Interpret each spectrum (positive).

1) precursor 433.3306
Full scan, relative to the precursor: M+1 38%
57.071 (50) C4H9+; 58.996 (4); 71.086 (100) C5H11+; 76.022 (19); 85.102 (63) C6H13+; 127.039 (25) C6H7O3+; 149.023 (71) C8H5O3+; 162.022 (25); 179.049 (59); 233.059 (21);
385.871 (5)
Which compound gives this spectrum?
Ion C27H45O4+, likely [M+H]+ of C27H44O4; structure open. Class: Benzene and substituted derivatives. This scan alone may not settle the call. tR 4.1 min. Energy setting: 30.
Chance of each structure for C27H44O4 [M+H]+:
  CC(C)CCCCCCCOC(=O)c1ccccc1C(=O)OCCCCCCC(C)C (12%)
  2-O-decyl 1-O-nonyl benzene-1,2-dicarboxylate, CCCCCCCCCCOC(=O)c1ccccc1C(=O)OCCCCCCCCC (8%)
  other (80%)

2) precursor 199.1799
57.071 (5) C4H9+; 58.066 (33) C3H8N+; 67.055 (3); 69.071 (9) C5H9+; 71.050 (4); 72.045 (15) C3H6NO+; 74.097 (100) C4H12N+; 81.071 (6) C6H9+; 83.086 (9) C6H11+; 85.065 (5) C5H9O+;
95.086 (7) C7H11+; 97.065 (4); 100.076 (35) C5H10NO+ (loss of C6H13N); 106.964 (6); 107.086 (4); 111.118 (4) C8H15+ (loss of C3H8N2O); 120.081 (4); 121.102 (6) C9H13+ (loss of C2H10N2O); 134.958 (4); 140.144 (26) C9H18N+ (loss of C2H5NO);
163.148 (5); 199.181 (63) C11H23N2O+ precursor
Which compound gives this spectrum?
Ion formula probably C11H23N2O+. tR 4.1 min. Energy setting: 30.

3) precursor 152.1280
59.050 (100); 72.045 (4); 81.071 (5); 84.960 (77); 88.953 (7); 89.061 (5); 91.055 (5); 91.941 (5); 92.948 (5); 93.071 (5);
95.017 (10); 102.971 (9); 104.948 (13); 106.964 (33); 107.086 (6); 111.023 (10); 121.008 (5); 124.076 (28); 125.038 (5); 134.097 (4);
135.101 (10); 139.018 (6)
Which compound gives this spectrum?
Precursor loses NH3 to 135.101. tR 4.0 min. Energy setting: 30.

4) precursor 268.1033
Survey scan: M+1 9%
55.055 (3); 57.071 (3); 69.071 (3); 71.086 (2); 81.071 (4) C6H9+; 83.086 (3); 85.102 (2); 95.086 (6) C7H11+; 97.102 (2); 109.101 (4);
111.118 (1); 121.100 (1); 123.118 (3); 136.062 (100) C5H6N5+; 178.018 (2); 194.013 (3); 222.006 (4); 222.112 (2); 240.018 (2); 253.880 (3);
268.105 (7) C10H14N5O4+ precursor
Annotation?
[M+H]+ of C10H13N5O4; probably Adenosine, Nc1ncnc2c1ncn2C1OC(CO)C(O)C1O or a near isomer. Class: Purine nucleosides. tR 4.1 min. Energy setting: 30.
Chance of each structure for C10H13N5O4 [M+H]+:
  Adenosine, Nc1ncnc2c1ncn2C1OC(CO)C(O)C1O (40%)
  other (60%)

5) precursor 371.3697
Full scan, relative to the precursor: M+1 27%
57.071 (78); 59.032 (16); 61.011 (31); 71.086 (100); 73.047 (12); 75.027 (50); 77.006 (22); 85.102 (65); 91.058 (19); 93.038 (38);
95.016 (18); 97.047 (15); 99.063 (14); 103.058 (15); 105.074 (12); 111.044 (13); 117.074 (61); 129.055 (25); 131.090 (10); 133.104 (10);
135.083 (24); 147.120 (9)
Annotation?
Small ions: 129.055 C6H9O3+, 111.044 C6H7O2+, 85.102 C6H13+. tR 4.0 min. Energy setting: 30.

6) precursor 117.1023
52.051 (3); 55.055 (4); 56.050 (8) C3H6N+ (loss of C2H7NO); 58.066 (6) C3H8N+ (loss of C2H5NO); 70.066 (45) C4H8N+ (loss of CH5NO); 71.069 (6); 72.045 (100) C3H6NO+ (loss of C2H7N); 74.098 (3); 84.045 (9); 84.960 (79);
88.076 (30) C4H10NO+ (loss of CH3N); 89.080 (4); 91.055 (7); 102.971 (7); 117.103 (4) C5H13N2O+ precursor
Annotation?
Ion C5H13N2O+, likely [M+H]+ of C5H12N2O; structure open. The spectrum may be mixed. tR 4.0 min. Energy setting: 30.
Chance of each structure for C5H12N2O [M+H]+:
  Tetramethylurea, CN(C)C(=O)N(C)C (39%)
  other (61%)

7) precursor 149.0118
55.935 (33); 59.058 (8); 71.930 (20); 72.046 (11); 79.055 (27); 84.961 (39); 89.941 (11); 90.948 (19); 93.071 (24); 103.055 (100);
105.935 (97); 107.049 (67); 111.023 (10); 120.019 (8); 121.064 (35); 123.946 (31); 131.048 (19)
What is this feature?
Probably not a sample metabolite as such: iron adduct ion, FeCH9N4O+. tR 4.0 min. Energy setting: 30.

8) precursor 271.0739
57.071 (13) C4H9+; 72.015 (10); 83.086 (9) C6H11+; 107.926 (6); 150.055 (16) C8H8NO2+; 152.071 (100) C8H10NO2+; 163.087 (8) C9H11N2O+; 175.088 (6) C10H11N2O+ (loss of CH4O3S); 176.094 (20); 201.893 (6);
219.077 (21) C11H11N2O3+ (loss of H4OS); 227.086 (37) C10H15N2O2S+ (loss of CO2); 237.086 (15); 253.065 (7) C11H13N2O3S+ (loss of H2O); 271.074 (53) C11H15N2O4S+ precursor
Identity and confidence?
Ion formula probably C11H15N2O4S+. tR 4.0 min. Energy setting: 30.
Chance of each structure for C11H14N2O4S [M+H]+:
  Cc1ncc(CO)c(C2NC(C(=O)O)CS2)c1O (49%)
  other (51%)

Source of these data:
Organism or sample type: Homo sapiens
Instrument: Agilent 6545 QTOF
Material: breast cancer cells
Genotype: control (empty vector)
Extract: 80% methanol
Strain: MDA-MB-231
Sample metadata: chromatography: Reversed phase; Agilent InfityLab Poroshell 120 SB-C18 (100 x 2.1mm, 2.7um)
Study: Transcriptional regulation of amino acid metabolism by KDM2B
